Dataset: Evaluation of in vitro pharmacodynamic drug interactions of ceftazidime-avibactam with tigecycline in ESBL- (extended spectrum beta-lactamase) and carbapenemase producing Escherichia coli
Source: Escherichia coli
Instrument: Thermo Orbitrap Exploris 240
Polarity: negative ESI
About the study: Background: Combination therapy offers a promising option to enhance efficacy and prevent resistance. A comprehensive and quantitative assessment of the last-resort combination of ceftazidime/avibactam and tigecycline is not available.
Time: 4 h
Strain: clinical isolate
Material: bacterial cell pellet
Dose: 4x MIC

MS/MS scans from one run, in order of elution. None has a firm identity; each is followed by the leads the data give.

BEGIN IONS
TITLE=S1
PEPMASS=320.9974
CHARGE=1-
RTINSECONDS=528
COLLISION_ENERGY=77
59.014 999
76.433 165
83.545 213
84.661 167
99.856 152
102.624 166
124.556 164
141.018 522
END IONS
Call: Likely salt cluster ion: C8H12O8Na2K-. This scan alone may not settle the call. Estimated probability 0.95.

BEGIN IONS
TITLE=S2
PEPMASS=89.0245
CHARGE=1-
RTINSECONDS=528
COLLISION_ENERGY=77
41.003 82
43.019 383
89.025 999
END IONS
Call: Mass differences fit CH2O2 to 43.019. Ion formula C3H5O3-; adduct and structure open. Estimated probability 1.00.

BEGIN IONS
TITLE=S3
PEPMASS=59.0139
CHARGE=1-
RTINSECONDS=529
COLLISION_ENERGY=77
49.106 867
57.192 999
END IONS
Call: Ion formula C2H3O2-; adduct and structure open. This scan alone may not settle the call. Some main peaks are unassigned, so the spectrum may be mixed.

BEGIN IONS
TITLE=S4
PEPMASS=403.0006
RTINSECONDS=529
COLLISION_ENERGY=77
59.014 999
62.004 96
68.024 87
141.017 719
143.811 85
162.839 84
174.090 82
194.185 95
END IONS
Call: Likely salt cluster ion: C10H15O10Na3K-. This scan alone may not settle the call. Estimated probability 0.93.

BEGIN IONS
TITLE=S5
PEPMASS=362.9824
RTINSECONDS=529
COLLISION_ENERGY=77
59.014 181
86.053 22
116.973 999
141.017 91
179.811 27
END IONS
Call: Likely salt cluster ion: C8H12O8ClNa4-. Estimated probability 0.97.

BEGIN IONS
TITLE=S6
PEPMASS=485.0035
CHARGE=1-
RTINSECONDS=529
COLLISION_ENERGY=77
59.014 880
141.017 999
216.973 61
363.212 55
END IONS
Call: Likely salt cluster ion: C12H18O12Na4K-. This scan alone may not settle the call. Estimated probability 0.78.

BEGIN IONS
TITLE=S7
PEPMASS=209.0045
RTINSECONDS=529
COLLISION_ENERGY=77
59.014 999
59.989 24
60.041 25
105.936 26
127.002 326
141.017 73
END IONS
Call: Likely salt cluster ion: C5H7O6Na2-. Estimated probability 0.97.

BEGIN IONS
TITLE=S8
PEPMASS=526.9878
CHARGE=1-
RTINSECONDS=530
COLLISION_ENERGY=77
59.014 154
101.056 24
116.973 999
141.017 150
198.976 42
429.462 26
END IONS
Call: Likely inorganic or metal-containing ion. Estimated probability 0.80.

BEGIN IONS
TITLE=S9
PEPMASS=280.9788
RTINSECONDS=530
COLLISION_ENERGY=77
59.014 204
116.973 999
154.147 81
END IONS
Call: Likely salt cluster ion: C6H9O6ClNa3-. This scan alone may not settle the call. Estimated probability 0.93.

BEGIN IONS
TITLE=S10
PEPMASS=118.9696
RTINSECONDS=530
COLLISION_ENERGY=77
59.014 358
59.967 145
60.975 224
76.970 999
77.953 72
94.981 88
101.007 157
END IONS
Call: Likely inorganic or metal-containing ion. Estimated probability 0.80.

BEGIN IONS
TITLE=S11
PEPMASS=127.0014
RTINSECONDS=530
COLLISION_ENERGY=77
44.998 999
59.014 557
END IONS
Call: Likely salt cluster ion: C3H4O4Na-. Estimated probability 0.97.

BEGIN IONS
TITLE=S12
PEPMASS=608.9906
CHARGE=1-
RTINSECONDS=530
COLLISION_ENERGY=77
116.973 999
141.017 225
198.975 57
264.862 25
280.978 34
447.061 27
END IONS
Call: Likely inorganic or metal-containing ion. Estimated probability 0.80.

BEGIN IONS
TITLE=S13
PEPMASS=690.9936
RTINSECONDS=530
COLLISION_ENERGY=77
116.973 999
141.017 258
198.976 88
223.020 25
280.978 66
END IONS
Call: Likely inorganic or metal-containing ion. Estimated probability 0.80.

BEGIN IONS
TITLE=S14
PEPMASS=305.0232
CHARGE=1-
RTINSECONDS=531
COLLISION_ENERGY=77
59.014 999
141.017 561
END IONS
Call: Likely salt cluster ion: C8H12O8Na3-. Estimated probability 0.97.

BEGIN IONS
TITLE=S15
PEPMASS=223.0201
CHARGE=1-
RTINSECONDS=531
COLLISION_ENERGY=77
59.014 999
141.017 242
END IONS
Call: Likely salt cluster ion: C6H9O6Na2-. Estimated probability 0.97.

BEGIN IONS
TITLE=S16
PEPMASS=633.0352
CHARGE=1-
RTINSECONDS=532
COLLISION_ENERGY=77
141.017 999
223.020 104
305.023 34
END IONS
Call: Likely salt cluster ion: C16H24O16Na7-. Estimated probability 0.73.

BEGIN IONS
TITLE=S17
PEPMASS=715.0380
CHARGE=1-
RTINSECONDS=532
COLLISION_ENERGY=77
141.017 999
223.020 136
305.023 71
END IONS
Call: Likely salt cluster ion: C18H27O18Na8-. Estimated probability 0.65.

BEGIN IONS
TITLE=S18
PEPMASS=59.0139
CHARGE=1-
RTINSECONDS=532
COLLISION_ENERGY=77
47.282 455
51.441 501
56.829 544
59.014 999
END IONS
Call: Ion formula C2H3O2-; adduct and structure open. This scan alone may not settle the call. Some main peaks are unassigned, so the spectrum may be mixed.

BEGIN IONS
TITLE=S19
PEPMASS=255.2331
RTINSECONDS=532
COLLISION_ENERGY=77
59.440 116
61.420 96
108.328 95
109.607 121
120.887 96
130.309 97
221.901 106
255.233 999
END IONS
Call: Ion formula C16H31O2-; adduct and structure open. This scan alone may not settle the call.

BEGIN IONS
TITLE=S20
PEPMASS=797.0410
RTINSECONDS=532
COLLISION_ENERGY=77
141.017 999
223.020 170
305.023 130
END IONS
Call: Likely salt cluster ion: C20H30O20Na9-. Estimated probability 0.82.

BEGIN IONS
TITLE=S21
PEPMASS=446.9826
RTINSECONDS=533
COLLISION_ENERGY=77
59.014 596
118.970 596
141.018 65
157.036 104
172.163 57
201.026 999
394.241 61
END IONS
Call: Ranked ion formulas (unconfirmed): C11H12O17P- (score 0.36, explains 79%). The spectrum may be mixed.

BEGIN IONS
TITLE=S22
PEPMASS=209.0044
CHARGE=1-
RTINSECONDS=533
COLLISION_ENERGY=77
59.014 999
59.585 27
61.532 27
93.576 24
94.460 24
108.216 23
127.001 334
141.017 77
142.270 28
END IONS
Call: Likely salt cluster ion: C5H7O6Na2-. Estimated probability 0.97.

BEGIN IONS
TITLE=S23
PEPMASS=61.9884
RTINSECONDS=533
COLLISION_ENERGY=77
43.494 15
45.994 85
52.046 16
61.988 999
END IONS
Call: Ion formula NO3-; adduct and structure open. Possibly formed in the source.

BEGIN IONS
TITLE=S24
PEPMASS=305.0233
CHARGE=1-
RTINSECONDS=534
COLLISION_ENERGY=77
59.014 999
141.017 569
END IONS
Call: Likely salt cluster ion: C8H12O8Na3-. Estimated probability 0.97.

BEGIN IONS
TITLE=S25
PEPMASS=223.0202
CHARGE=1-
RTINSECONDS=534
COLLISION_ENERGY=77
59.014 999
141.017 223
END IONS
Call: Likely salt cluster ion: C6H9O6Na2-. Estimated probability 0.97.
